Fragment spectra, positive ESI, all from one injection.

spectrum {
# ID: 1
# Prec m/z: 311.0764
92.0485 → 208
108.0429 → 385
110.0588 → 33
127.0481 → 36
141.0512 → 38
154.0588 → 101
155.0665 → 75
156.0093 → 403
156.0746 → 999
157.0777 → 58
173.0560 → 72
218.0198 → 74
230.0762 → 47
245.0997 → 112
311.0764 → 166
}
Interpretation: Tentative composition C12H15N4O4S+. A better scan would help confirm this. Some main peaks are unassigned, so the spectrum may be mixed. Eluted at 3.9 min.

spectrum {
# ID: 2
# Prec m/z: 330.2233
105.0325 → 220 C7H5O+
109.0997 → 122 C8H13+
127.1095 → 44
149.0577 → 999 C9H9O2+
150.0622 → 36
241.0932 → 45
255.1091 → 65
330.2227 → 52
}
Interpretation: Tentative composition C17H32NO5+. A better scan would help confirm this. Eluted at 3.9 min.

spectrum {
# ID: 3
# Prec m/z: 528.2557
89.0584 → 425 C4H9O2+
126.0204 → 999 C2H8NO3S+
133.0848 → 378 C6H13O3+
135.0790 → 388 C9H11O+
145.0991 → 162
177.1111 → 222 C8H17O4+
208.0598 → 164 C10H10NO4+
209.1302 → 215 C16H17+
223.1463 → 189 C17H19+
241.1547 → 259
267.1698 → 187
331.2002 → 547
332.2082 → 171 C16H30NO6+
335.2306 → 170
349.2125 → 492 C24H29O2+
350.2188 → 180
353.2419 → 164
492.2387 → 196 C26H38NO6S+ loss of 2 H2O
}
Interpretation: Tentative composition C26H42NO8S+. A better scan would help confirm this. Eluted at 4.0 min.

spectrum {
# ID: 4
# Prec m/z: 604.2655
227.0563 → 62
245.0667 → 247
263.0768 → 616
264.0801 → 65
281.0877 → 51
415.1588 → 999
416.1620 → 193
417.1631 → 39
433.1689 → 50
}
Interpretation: Tentative composition C30H39N5NaO7+. Another ion of the same compound would help confirm this. Eluted at 3.6 min.

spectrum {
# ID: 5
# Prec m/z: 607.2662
85.0274 → 180 C4H5O2+
103.0378 → 598 C4H7O3+
107.0482 → 301 C7H7O+
127.0359 → 790
145.0476 → 999 C6H9O4+
163.0588 → 223 C6H11O5+
169.0466 → 115
180.0991 → 962
182.0792 → 244
247.0788 → 158 C10H15O7+
301.1497 → 695 C11H25O9+
302.1505 → 222
337.1010 → 163
349.1745 → 221
373.1765 → 142
391.1815 → 146 C14H31O12+
482.2216 → 257
483.2260 → 116
}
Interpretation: Ion C31H43O12+, likely [M+H]+ of C31H42O12; structure open. A better scan would help confirm this. Eluted at 4.4 min.

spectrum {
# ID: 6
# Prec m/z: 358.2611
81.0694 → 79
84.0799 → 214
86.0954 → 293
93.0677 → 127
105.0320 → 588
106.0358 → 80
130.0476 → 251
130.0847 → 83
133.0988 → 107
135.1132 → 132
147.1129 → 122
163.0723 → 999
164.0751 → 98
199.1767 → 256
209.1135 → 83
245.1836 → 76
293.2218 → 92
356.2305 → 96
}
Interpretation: Tentative composition C19H36NO5+. A better scan would help confirm this. Some main peaks are unassigned, so the spectrum may be mixed. Eluted at 4.4 min.

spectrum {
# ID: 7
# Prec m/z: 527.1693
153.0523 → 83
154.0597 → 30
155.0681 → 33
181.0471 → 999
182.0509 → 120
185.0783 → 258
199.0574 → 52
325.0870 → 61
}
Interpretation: Tentative composition C24H31O13+. A better scan would help confirm this. Some main peaks are unassigned, so the spectrum may be mixed. Eluted at 3.7 min.

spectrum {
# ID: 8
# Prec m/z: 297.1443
181.0622 → 150
194.0697 → 133
195.0773 → 203
199.0721 → 415
209.0924 → 144
211.0735 → 815 C14H11O2+ loss of C5H10O
215.0204 → 199
219.0780 → 431 C16H11O+ loss of C3H10O2
223.0721 → 814
224.0780 → 132
225.0860 → 163
233.0935 → 147 C17H13O+ loss of C2H8O2
237.0885 → 999 C16H13O2+ loss of C3H8O
238.0921 → 162
251.1037 → 235 C17H15O2+ loss of C2H6O
261.1233 → 135
279.1346 → 438 C19H19O2+ loss of H2O
297.1451 → 210 C19H21O3+ (precursor)
}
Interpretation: Ion C19H21O3+, likely [M+H]+ of C19H20O3; structure open. A better scan would help confirm this. Eluted at 3.8 min.
Possible structures for C19H20O3 [M+H]+ (probability): acerogenin C, O=C1CCCCc2ccc(O)c(c2)Oc2ccc(cc2)CC1 6%; Acerogenin L, O=C1CCCCc2ccc(cc2)Oc2cc(ccc2O)CC1 6%; other 88%

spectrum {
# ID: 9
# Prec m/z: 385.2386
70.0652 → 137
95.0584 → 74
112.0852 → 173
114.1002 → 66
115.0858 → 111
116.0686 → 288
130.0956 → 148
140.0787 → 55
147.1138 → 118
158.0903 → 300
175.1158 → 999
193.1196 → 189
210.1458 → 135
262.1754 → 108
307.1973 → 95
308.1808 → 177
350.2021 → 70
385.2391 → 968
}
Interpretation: Fragments with one fitting formula: 130.0956 C5H12N3O+, 115.0858 C5H11N2O+, 70.0652 C4H8N+. Eluted at 4.2 min.

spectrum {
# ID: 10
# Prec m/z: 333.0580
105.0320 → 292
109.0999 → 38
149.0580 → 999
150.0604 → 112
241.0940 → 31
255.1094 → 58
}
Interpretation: [M+Na]+ of C12H14N4O4S; best candidate, uncertain: Sulfadimethoxine, COc1cc(NS(=O)(=O)c2ccc(N)cc2)nc(OC)n1. Class: Benzene and substituted derivatives. Another ion of the same compound would help confirm this. Eluted at 3.9 min.

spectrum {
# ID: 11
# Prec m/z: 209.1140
79.0541 → 64 C6H7+
91.0538 → 81 C7H7+
93.0674 → 82
95.0477 → 136
95.0860 → 76 C7H11+
105.0319 → 999
105.0685 → 50
106.0389 → 63
117.0687 → 50
130.0792 → 60
149.0573 → 454 C7H10NaO2+ loss of C3H8O
}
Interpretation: Tentative composition C10H18NaO3+. This spectrum alone may not be enough to confirm it. Eluted at 4.2 min.

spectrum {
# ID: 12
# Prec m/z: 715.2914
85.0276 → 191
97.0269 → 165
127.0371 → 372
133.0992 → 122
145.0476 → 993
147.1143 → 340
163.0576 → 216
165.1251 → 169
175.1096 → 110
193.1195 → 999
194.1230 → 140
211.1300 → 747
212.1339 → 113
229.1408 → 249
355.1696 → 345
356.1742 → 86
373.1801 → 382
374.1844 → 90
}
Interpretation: Unassigned. Eluted at 4.3 min.

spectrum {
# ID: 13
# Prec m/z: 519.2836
84.0806 → 306 C5H10N+
164.1038 → 368
176.1038 → 283
181.1305 → 119
193.1250 → 104
194.1142 → 115
294.2026 → 104
357.2350 → 139 C18H33N2O5+
373.2438 → 176
385.2440 → 102
391.2547 → 309
392.2606 → 110
403.2518 → 200
435.2424 → 999
436.2434 → 236
447.2420 → 178
465.2543 → 410 C24H37N2O7+ loss of 3 H2O
466.2566 → 132
}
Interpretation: Tentative composition C24H43N2O10+. Eluted at 4.1 min.

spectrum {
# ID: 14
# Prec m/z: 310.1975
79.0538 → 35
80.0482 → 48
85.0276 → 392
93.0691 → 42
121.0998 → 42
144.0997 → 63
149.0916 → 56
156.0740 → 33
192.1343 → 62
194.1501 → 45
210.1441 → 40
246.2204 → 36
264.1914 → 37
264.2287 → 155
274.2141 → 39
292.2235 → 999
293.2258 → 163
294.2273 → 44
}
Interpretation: Tentative composition C17H28NO4+. A better scan would help confirm this. Some main peaks are unassigned, so the spectrum may be mixed. Eluted at 4.2 min.

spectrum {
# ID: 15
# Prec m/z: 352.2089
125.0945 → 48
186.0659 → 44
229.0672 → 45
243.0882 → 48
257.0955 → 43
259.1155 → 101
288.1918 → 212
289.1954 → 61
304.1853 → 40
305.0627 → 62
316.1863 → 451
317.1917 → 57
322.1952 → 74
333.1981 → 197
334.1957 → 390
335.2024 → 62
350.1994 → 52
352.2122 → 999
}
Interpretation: Tentative composition C19H30NO5+. A better scan would help confirm this. Eluted at 4.4 min.

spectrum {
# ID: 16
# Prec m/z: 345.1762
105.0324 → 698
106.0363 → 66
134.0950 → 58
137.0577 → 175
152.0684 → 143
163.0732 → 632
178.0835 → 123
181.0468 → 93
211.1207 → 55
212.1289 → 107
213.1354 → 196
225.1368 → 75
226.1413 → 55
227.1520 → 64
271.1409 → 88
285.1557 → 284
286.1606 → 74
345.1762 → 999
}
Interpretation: Neutral losses: C2H4O2 to 285.1557, C5H8O4 to 213.1354. Eluted at 3.6 min.

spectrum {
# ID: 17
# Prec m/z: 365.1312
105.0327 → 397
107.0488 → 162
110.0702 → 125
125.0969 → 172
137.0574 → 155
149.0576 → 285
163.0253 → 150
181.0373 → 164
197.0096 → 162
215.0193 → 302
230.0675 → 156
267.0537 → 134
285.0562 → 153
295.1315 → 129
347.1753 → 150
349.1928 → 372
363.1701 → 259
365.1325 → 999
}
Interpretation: Tentative composition C20H22NaO5+. A better scan would help confirm this. Eluted at 3.7 min.

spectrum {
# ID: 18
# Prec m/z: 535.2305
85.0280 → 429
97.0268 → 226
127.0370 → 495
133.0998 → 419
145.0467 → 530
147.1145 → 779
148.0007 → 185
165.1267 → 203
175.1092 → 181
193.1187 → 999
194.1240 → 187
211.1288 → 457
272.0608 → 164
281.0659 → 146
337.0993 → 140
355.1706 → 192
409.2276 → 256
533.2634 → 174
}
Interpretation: Neutral losses: C6H12O6 to 355.1706, C12H20O10 to 211.1288. Eluted at 4.2 min.

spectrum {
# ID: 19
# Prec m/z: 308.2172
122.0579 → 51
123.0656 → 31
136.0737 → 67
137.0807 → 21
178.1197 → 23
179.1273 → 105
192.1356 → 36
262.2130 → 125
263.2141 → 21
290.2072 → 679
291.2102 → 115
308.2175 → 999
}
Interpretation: Neutral losses: H2O to 290.2072, CH2O2 to 262.2130. Eluted at 4.2 min.

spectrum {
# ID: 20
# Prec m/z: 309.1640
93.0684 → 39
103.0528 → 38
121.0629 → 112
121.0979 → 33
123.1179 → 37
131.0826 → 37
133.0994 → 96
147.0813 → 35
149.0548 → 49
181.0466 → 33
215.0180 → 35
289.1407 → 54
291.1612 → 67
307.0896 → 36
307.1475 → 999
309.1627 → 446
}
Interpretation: Tentative composition C15H26NaO5+. Some main peaks are unassigned, so the spectrum may be mixed. Eluted at 3.6 min.

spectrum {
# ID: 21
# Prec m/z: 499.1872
125.0572 → 42 C5H10NaO2+
151.0368 → 999 C6H8NaO3+
152.0417 → 76
153.0518 → 127 C6H10NaO3+
154.0578 → 33
169.0486 → 115
185.0782 → 270 C7H14NaO4+
269.1255 → 38
289.1378 → 37
295.0779 → 74
313.0861 → 32
343.1611 → 383
344.1660 → 112
499.1886 → 602 C25H32NaO9+ (precursor)
}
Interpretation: Ion C25H32NaO9+, likely [M+Na]+ of C25H32O9; structure open. Another ion of the same compound would help confirm this. Eluted at 3.8 min.

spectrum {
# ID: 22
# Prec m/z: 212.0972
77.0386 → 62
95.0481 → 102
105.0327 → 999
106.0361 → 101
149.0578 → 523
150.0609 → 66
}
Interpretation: [M+H]+ of C11H14O4; best candidate, uncertain: 2-(2-Hydroxyethoxy)ethyl benzoate, O=C(OCCOCCO)c1ccccc1. What was isolated is the M+1 isotope of that ion. Eluted at 3.7 min.

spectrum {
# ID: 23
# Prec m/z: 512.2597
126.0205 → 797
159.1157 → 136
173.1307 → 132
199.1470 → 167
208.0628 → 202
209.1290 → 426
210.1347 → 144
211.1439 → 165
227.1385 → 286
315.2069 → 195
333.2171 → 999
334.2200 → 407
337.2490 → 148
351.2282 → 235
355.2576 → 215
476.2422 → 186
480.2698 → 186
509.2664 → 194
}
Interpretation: Neutral losses: 2 H2O to 476.2422. Eluted at 4.2 min.

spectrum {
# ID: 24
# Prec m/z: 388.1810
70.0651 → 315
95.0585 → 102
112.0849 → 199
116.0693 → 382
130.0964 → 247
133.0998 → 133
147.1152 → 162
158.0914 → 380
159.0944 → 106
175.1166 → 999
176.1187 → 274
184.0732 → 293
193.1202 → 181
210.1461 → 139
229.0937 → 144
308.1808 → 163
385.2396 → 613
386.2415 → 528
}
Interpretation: Tentative composition C18H27N3NaO5+. Another ion of the same compound would help confirm this. Eluted at 4.2 min.

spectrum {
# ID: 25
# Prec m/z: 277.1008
105.0690 → 65
107.0480 → 101
119.0731 → 72
130.0649 → 67
133.1013 → 59 C10H13+
135.0782 → 104 C7H12NaO+
145.0761 → 53
145.0988 → 76
149.0935 → 62 C8H14NaO+
160.1088 → 98
162.0870 → 195
177.1131 → 149
211.0736 → 194
225.0848 → 94
232.1685 → 126
237.0880 → 71
275.1650 → 63
277.1016 → 999 C13H18NaO5+ (precursor)
}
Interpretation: Tentative composition C13H18NaO5+. A better scan would help confirm this. Eluted at 3.9 min.

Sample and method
Sample origin: Homo sapiens
Instrument: maXis
Study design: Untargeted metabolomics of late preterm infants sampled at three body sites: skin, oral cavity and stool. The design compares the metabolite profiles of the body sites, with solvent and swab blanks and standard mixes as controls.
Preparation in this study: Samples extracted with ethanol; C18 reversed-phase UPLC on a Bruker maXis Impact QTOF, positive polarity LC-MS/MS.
Material: feces
Method: C18 RP-UPLC maXis Impact positive mode
Clinical group: healthy late preterm infant
